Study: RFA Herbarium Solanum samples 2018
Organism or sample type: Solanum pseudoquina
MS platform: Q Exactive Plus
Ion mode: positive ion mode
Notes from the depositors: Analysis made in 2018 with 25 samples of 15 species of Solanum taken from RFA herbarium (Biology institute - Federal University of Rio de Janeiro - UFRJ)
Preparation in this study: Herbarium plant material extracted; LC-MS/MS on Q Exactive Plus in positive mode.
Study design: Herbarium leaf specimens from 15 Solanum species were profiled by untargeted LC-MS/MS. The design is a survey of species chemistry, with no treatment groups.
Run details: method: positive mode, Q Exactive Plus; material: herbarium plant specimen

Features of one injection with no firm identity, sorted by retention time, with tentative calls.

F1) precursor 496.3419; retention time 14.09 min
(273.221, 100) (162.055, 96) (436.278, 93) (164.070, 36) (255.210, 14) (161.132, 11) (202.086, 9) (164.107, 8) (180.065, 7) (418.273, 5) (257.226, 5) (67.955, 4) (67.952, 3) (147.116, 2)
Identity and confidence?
By mass alone: 164.107 C10H14NO+, 161.132 C12H17+.

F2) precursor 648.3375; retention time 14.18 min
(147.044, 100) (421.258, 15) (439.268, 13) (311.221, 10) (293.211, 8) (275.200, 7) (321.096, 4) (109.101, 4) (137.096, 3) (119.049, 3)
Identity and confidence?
Best ion formula, uncertain: C34H50NO11+. (p = 0.66).
Assigned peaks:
- 109.101: C8H13+
- 147.044: C9H7O2+
- 275.200: C18H27O2+
- 293.211: C18H29O3+
- 311.221: C18H31O4+
- 321.096: C16H17O7+
- 421.258: C24H37O6+
- 439.268: C24H39O7+

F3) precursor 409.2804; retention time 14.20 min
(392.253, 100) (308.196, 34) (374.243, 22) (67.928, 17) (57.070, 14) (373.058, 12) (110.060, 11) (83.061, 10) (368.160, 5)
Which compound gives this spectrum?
Best ion formula, uncertain: C21H37N4O4+. (p = 0.89).
Ranked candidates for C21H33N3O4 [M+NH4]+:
- CC(C)(C)C(=O)Nc1cc(NC(=O)C(C)(C)C)c(O)c(NC(=O)C(C)(C)C)c1 (in silico): 0.17
- not listed: 0.83
Assigned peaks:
- 57.070: C4H9+
- 83.061: C4H7N2+
- 110.060: C6H8NO+
- 308.196: C16H26N3O3+
- 374.243: C21H32N3O3+ loss of H2O + NH3
- 392.253: C21H34N3O4+ loss of NH3

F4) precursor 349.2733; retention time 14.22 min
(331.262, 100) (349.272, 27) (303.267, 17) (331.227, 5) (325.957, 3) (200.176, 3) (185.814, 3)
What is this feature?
[M+H]+ of C22H36O3; a weak lead is Anacardic acid, CCCCCCCCCCCCCCCc1cccc(O)c1C(=O)O or something close to it. (p = 0.53).
Ranked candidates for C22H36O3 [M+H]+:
- Anacardic acid, CCCCCCCCCCCCCCCc1cccc(O)c1C(=O)O: 0.53
- not listed: 0.47
Assigned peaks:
- 331.262: C22H35O2+ loss of H2O
- 349.272: C22H37O3+ (precursor)

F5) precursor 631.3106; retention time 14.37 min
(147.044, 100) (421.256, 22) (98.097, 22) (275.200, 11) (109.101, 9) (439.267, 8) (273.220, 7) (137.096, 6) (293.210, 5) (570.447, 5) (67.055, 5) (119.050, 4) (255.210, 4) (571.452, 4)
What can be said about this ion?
Best ion formula, uncertain: C34H47O11+. (p = 0.79).
Assigned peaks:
- 67.055: C5H7+
- 109.101: C8H13+
- 119.050: C8H7O+
- 137.096: C9H13O+
- 147.044: C9H7O2+
- 255.210: C19H27+
- 273.220: C19H29O+
- 275.200: C18H27O2+
- 439.267: C24H39O7+

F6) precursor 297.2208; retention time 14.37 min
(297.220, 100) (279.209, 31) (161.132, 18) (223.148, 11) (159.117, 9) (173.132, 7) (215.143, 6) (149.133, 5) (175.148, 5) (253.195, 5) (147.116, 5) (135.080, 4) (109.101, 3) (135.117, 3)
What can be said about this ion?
Composition C21H29O+; not identified further. Likely class: Steroids and steroid derivatives. (p = 1.00).
Assigned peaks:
- 109.101: C8H13+
- 135.080: C9H11O+
- 135.117: C10H15+
- 147.116: C11H15+
- 149.133: C11H17+
- 159.117: C12H15+
- 161.132: C12H17+
- 173.132: C13H17+
- 175.148: C13H19+
- 215.143: C15H19O+ loss of C6H10
- 223.148: C17H19+ loss of C4H10O
- 253.195: C19H25+ loss of C2H4O
- 297.220: C21H29O+ (precursor)

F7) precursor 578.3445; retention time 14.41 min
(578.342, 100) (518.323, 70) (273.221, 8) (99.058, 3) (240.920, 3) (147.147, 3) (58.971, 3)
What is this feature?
Best ion formula, uncertain: C33H49NNaO6+. (p = 0.68).
Assigned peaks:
- 273.221: C19H29O+
- 518.323: C31H45NNaO4+ loss of C2H4O2
- 578.342: C33H49NNaO6+ (precursor)

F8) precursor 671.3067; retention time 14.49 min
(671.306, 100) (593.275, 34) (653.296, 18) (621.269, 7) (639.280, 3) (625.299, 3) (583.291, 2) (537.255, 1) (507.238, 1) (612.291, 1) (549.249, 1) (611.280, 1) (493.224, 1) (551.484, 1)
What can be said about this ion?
Best ion formula, uncertain: C37H43N4O8+. (p = 0.65).
Assigned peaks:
- 583.291: C34H39N4O5+ loss of C3H4O3
- 593.275: C35H37N4O5+ loss of C2H6O3
- 621.269: C36H37N4O6+ loss of CH6O2
- 639.280: C36H39N4O7+ loss of CH4O
- 653.296: C37H41N4O7+ loss of H2O
- 671.306: C37H43N4O8+ (precursor)

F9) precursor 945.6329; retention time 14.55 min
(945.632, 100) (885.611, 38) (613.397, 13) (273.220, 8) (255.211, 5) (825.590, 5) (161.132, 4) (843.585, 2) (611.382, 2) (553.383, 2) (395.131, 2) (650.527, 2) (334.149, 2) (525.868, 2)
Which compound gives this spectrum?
Mass differences fit C2H4O2 to 885.611. By mass alone: 161.132 C12H17+.

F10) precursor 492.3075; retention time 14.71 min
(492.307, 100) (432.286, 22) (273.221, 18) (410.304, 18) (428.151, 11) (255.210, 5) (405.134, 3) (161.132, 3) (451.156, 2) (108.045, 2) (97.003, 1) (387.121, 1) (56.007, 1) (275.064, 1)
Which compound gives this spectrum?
Likely formula C29H43NO4 ([M+Na]+, ion C29H43NNaO4+). Likely class: Steroids and steroid derivatives. This ion alone may not settle the call. (p = 0.80).
Assigned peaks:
- 108.045: C6H6NO+
- 161.132: C12H17+
- 255.210: C19H27+
- 273.221: C19H29O+
- 410.304: C27H40NO2+ loss of C2H3NaO2
- 432.286: C27H39NNaO2+ loss of C2H4O2
- 492.307: C29H43NNaO4+ (precursor)

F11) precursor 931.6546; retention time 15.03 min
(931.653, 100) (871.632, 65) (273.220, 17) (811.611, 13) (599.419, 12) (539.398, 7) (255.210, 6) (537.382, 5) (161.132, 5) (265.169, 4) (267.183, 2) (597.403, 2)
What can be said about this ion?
Mass differences fit C2H4O2 to 871.632. By mass alone: 161.132 C12H17+.

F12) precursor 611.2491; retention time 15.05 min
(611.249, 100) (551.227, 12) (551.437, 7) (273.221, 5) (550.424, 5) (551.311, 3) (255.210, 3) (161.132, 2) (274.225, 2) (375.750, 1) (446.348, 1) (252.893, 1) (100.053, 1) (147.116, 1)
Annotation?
Mass differences fit C2H4O2 to 551.227. By mass alone: 161.132 C12H17+, 147.116 C11H15+.

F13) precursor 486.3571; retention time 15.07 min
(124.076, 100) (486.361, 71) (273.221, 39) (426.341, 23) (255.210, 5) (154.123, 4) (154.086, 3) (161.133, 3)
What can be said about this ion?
Tentative formulas, best first: C30H48NO4+, score 0.89. Under C30H48NO4+: fragment formulas: 273.221 C19H29O+, 255.210 C19H27+, 154.123 C9H16NO+, 124.076 C7H10NO+.

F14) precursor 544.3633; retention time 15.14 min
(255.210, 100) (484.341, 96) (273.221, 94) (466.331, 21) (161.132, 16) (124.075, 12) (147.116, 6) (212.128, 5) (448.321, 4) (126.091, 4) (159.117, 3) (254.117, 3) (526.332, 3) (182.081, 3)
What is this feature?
Tentative formulas, best first: C32H50NO6+, score 0.56. Under C32H50NO6+: fragment formulas: 484.341 C30H46NO4+, 466.331 C30H44NO3+, 448.321 C30H42NO2+, 273.221 C19H29O+, 255.210 C19H27+, 212.128 C11H18NO3+, 161.132 C12H17+, 147.116 C11H15+.

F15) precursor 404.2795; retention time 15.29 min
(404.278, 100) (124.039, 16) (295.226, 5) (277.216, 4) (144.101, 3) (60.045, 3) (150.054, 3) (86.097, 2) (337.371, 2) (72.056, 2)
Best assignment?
Tentative formulas, best first: C24H38NO4+, score 0.81. If right, neutral C24H37NO4, [M+H]+. Under C24H38NO4+: fragments: 295.226 C18H31O3+, 277.216 C18H29O2+, 150.054 C8H8NO2+, 144.101 C7H14NO2+, 124.039 C6H6NO2+, 86.097 C5H12N+, 60.045 C2H6NO+.

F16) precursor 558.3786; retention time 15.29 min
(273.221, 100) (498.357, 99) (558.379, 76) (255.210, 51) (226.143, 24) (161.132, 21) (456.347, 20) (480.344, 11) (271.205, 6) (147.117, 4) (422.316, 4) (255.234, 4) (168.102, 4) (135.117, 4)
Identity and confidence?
Best ion formula, uncertain: C33H52NO6+. (p = 0.79).
Assigned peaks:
- 147.117: C11H15+
- 161.132: C12H17+
- 226.143: C12H20NO3+
- 255.210: C19H27+
- 271.205: C19H27O+
- 273.221: C19H29O+
- 456.347: C29H46NO3+
- 480.344: C28H48O6+•
- 498.357: C31H48NO4+ loss of C2H4O2
- 558.379: C33H52NO6+ (precursor)

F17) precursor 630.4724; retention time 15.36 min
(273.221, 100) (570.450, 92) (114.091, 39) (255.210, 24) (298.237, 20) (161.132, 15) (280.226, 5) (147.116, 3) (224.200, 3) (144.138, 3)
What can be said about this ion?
Best ion formula, uncertain: C38H64NO6+. (p = 0.70).
Assigned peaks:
- 114.091: C6H12NO+
- 161.132: C12H17+
- 255.210: C19H27+
- 273.221: C19H29O+
- 280.226: C17H30NO2+
- 298.237: C17H32NO3+
- 570.450: C36H60NO4+ loss of C2H4O2

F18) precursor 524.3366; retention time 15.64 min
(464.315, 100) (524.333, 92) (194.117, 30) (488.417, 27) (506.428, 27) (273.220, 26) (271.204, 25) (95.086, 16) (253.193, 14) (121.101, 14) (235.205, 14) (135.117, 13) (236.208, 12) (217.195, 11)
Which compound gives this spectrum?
Mass differences fit C2H4O2 to 464.315. By mass alone: 135.117 C10H15+, 121.101 C9H13+, 95.086 C7H11+. Tentative formulas, best first: C32H46NO5+, score 0.47.

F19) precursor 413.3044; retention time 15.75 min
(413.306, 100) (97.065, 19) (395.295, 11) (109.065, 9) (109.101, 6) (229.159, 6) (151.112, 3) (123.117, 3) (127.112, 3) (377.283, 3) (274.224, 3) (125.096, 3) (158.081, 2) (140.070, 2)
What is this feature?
Likely formula C27H40O3 ([M+H]+, ion C27H41O3+). Likely class: Steroids and steroid derivatives. (p = 0.84).
Assigned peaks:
- 97.065: C6H9O+
- 109.065: C7H9O+
- 109.101: C8H13+
- 123.117: C9H15+
- 125.096: C8H13O+
- 127.112: C8H15O+
- 151.112: C10H15O+
- 229.159: C16H21O+
- 377.283: C27H37O+ loss of 2 H2O
- 413.306: C27H41O3+ (precursor)

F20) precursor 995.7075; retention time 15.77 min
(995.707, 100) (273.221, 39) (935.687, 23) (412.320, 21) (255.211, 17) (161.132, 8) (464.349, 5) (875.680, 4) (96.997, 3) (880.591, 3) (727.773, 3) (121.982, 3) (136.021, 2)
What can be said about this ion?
Mass differences fit C2H4O2 to 935.687. By mass alone: 161.132 C12H17+.

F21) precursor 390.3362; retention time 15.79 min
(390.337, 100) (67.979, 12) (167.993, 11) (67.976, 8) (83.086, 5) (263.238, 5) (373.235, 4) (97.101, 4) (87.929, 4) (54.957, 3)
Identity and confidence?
Best ion formula, uncertain: C25H44NO2+.

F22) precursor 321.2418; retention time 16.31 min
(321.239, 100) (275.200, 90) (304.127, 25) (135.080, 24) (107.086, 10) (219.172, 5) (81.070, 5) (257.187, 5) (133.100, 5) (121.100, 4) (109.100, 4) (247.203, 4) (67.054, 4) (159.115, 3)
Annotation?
Mass differences fit C2H6O to 275.200. Tentative formulas, best first: C20H33O3+, score 0.90. Under C20H33O3+: fragments: 275.200 C18H27O2+, 135.080 C9H11O+, 133.100 C10H13+, 121.100 C9H13+, 109.100 C8H13+, 107.086 C8H11+, 81.070 C6H9+, 67.054 C5H7+.

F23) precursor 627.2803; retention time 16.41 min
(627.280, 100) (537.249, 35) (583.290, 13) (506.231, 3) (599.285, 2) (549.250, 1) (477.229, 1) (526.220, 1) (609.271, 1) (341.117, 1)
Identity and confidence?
Likely formula C35H38N4O7 ([M+H]+, ion C35H39N4O7+). (p = 0.74).
Ranked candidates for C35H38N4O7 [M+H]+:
- CCC1c2cc3[nH]c4c(c3C)C(=O)C(O)(C(=O)OC)c4c3nc(cc4[nH]c(cc(n2)C1C)c(C(C)=O)c4C)C(C)C3CCC(=O)O: 0.42
- not listed: 0.58
Assigned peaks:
- 537.249: C32H33N4O4+ loss of C3H6O3
- 583.290: C34H39N4O5+ loss of CO2
- 599.285: C34H39N4O6+ loss of CO
- 627.280: C35H39N4O7+ (precursor)

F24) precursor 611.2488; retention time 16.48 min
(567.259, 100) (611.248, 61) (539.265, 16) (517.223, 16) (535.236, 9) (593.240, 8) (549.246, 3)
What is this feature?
Likely formula C34H34N4O7 ([M+H]+, ion C34H35N4O7+). Likely class: Tetrapyrroles and derivatives. (p = 0.84).
Assigned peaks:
- 539.265: C32H35N4O4+ loss of C2O3
- 567.259: C33H35N4O5+ loss of CO2
- 593.240: C34H33N4O6+ loss of H2O
- 611.248: C34H35N4O7+ (precursor)

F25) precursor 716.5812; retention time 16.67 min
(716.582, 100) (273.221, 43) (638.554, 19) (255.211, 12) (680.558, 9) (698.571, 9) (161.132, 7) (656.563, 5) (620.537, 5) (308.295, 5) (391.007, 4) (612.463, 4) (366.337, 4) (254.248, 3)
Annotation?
Best ion formula, uncertain: C44H78NO6+. (p = 0.83).
Assigned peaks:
- 161.132: C12H17+
- 254.248: C16H32NO+
- 255.211: C19H27+
- 273.221: C19H29O+
- 308.295: C20H38NO+
- 366.337: C23H44NO2+
- 620.537: C39H72O5+•
- 698.571: C44H76NO5+ loss of H2O
- 716.582: C44H78NO6+ (precursor)

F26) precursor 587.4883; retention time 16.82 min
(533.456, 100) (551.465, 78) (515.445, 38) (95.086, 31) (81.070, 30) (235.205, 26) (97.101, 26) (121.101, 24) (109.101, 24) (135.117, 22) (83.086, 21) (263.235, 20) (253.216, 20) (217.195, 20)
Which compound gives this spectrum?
Best ion formula, uncertain: C34H67O7+. A better scan would help confirm this. (p = 0.67).
Assigned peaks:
- 81.070: C6H9+
- 83.086: C6H11+
- 95.086: C7H11+
- 97.101: C7H13+
- 109.101: C8H13+
- 121.101: C9H13+
- 135.117: C10H15+
- 217.195: C16H25+
- 235.205: C16H27O+
- 253.216: C16H29O2+
- 515.445: C34H59O3+ loss of H8O4
- 533.456: C34H61O4+ loss of 3 H2O
- 551.465: C34H63O5+ loss of 2 H2O

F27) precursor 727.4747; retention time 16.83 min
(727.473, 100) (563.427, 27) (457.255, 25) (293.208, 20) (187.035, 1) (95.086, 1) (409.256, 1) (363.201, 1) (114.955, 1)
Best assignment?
Tentative formulas, best first: C41H68NaO9+, score 0.66. If right, neutral C41H68O9, [M+Na]+. Under C41H68NaO9+: fragments: 563.427 C32H60NaO6+, 457.255 C25H38NaO6+, 293.208 C16H30NaO3+.

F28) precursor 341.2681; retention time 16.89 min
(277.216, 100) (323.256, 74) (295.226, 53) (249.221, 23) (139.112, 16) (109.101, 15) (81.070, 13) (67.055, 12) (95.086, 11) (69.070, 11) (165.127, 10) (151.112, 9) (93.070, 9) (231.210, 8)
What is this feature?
Likely formula C20H36O4 ([M+H]+, ion C20H37O4+). Likely class: Fatty Acyls. (p = 0.87).
Assigned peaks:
- 67.055: C5H7+
- 69.070: C5H9+
- 81.070: C6H9+
- 93.070: C7H9+
- 95.086: C7H11+
- 109.101: C8H13+
- 139.112: C9H15O+
- 151.112: C10H15O+
- 165.127: C11H17O+
- 231.210: C17H27+
- 249.221: C17H29O+ loss of C3H8O3
- 277.216: C18H29O2+ loss of C2H8O2
- 295.226: C18H31O3+ loss of C2H6O

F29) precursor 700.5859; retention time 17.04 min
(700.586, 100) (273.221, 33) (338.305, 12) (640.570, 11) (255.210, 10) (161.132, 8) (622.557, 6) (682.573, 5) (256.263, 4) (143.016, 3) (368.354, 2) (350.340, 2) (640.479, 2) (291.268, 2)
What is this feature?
By mass alone: 161.132 C12H17+.
